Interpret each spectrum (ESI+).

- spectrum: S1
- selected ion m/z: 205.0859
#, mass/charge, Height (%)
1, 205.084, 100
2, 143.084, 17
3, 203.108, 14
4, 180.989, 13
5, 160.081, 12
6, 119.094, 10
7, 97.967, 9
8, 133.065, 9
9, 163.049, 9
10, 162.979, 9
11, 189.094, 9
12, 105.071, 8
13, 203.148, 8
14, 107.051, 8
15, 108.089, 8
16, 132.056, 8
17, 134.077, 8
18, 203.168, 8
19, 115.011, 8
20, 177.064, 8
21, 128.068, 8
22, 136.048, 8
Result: Ion formula probably C12H13O3+. Another ion of the same compound would help confirm this. Retention 2.9 min.

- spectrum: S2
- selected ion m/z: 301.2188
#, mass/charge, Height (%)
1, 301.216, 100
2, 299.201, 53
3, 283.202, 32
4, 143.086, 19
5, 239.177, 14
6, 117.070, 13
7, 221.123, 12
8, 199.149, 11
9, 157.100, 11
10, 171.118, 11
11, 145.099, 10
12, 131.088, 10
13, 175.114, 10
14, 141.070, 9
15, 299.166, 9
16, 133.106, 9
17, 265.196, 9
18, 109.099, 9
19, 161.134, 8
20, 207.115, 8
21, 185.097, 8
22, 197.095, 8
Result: Ion formula probably C20H29O2+. (p = 0.71). Retention 3.7 min.
Peak assignments: 301.216 = C20H29O2+ precursor | 283.202 = C20H27O+ | 265.196 = C20H25+ | 239.177 = C18H23+ | 199.149 = C15H19+ | 185.097 = C13H13O+ | 171.118 = C13H15+ | 161.134 = C12H17+ | 157.100 = C12H13+ | 143.086 = C11H11+ | 141.070 = C11H9+ | 117.070 = C9H9+ | 109.099 = C8H13+

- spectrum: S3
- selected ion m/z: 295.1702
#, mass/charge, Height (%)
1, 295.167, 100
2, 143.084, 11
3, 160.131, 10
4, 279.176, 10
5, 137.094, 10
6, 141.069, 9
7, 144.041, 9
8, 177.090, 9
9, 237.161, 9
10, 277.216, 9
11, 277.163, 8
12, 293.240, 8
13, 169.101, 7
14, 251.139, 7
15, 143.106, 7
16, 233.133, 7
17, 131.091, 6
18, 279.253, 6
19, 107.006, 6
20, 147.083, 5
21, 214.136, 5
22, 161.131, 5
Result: Ion formula probably C20H23O2+. Retention 3.9 min.

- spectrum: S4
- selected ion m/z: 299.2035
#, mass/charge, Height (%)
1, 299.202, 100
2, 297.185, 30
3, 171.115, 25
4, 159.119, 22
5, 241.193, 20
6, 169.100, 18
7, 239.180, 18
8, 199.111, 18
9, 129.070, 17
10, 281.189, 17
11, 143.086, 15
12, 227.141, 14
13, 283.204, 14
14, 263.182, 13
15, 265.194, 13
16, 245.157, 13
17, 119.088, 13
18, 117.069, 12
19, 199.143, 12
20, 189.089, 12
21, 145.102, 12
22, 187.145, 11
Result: Ion formula probably C20H27O2+. (p = 0.58). Retention 4.0 min.
Peak assignments: 299.202 = C20H27O2+ precursor | 281.189 = C20H25O+ | 263.182 = C20H23+ | 241.193 = C18H25+ | 239.180 = C18H23+ | 227.141 = C16H19O+ | 199.111 = C14H15O+ | 189.089 = C12H13O2+ | 171.115 = C13H15+ | 169.100 = C13H13+ | 145.102 = C11H13+ | 143.086 = C11H11+ | 129.070 = C10H9+ | 117.069 = C9H9+

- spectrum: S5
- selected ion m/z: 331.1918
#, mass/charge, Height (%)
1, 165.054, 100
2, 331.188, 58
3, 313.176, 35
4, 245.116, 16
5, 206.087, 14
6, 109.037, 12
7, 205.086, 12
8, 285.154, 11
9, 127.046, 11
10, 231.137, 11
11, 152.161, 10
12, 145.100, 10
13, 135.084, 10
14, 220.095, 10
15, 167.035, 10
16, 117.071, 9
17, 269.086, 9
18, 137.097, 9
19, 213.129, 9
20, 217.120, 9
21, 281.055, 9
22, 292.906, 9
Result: Ion formula probably C20H27O4+. (p = 0.83). Retention 5.3 min.
Candidates for C20H26O4 [M+H]+, with the chance of each: 13% CCOc1cc2c(cc1O)C(=O)CC1C2CCC2(C)C(O)CCC12 | 11% CC(=O)Oc1ccc2c(c1O)CCC1C2CCC2(C)C(O)CCC12 | 7% CC(=O)Oc1cc2c(cc1O)CCC1C2CCC2(C)C(O)CCC12 | 7% 17beta-estradiol 3-O-carboxymethyl ether, CC12CCC3c4ccc(OCC(=O)O)cc4CCC3C1CCC2O | 62% none of these
Peak assignments: 331.188 = C20H27O4+ precursor | 313.176 = C20H25O3+ | 245.116 = C15H17O3+ | 231.137 = C15H19O2+ | 217.120 = C14H17O2+ | 213.129 = C15H17O+ | 205.086 = C12H13O3+ | 167.035 = C8H7O4+ | 165.054 = C9H9O3+ | 145.100 = C11H13+ | 137.097 = C9H13O+ | 117.071 = C9H9+

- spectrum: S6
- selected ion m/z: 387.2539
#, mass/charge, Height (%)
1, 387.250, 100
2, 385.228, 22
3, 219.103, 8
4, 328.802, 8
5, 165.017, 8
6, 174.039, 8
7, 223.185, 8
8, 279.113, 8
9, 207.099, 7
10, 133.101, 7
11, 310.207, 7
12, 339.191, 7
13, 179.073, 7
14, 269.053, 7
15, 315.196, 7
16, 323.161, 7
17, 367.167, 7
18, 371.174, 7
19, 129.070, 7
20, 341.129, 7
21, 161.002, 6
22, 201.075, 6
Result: Ion formula probably C22H36NaO4+. A better scan would help confirm this. Retention 5.6 min.

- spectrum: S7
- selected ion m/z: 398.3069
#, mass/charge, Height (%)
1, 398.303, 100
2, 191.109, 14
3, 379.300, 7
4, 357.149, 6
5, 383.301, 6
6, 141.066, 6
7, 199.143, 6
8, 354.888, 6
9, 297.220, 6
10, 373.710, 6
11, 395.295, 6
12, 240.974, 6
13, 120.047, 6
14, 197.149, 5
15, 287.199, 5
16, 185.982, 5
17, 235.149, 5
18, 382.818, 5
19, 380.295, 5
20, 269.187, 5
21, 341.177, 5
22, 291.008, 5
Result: Ion formula probably C24H41NNaO2+. Another ion of the same compound would help confirm this. Retention 8.5 min.

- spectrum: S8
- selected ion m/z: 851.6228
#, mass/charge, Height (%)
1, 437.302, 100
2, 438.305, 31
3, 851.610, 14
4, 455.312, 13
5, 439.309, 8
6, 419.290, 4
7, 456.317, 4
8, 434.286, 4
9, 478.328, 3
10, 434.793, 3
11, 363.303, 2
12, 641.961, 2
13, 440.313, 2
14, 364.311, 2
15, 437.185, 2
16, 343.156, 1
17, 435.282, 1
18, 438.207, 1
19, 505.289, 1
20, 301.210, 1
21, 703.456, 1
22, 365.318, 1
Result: Ion formula probably C54H84NaO6+. (p = 0.83). Retention 9.2 min.
Candidates for C27H42O3 [2M+Na]+, with the chance of each: 29% diosgenin, CC1CCC2(OC1)OC1CC3C4CC=C5CC(O)CCC5(C)C4CCC3(C)C1C2C | 71% none of these

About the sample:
Sample origin: Cyanobacteria
Mass spectrometer: maXis
Preparation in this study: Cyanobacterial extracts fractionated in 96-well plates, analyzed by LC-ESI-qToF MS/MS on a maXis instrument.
Study design: A library of chromatographic fractions from cyanobacteria collections was profiled by LC-MS/MS for molecular networking and natural product discovery. Runs are plate-well fractions plus DMSO and solvent blanks; no treatment comparison is designed.
Method: LC-ESI-qToF MS/MS, maXis
Data set: Cyanobacteria
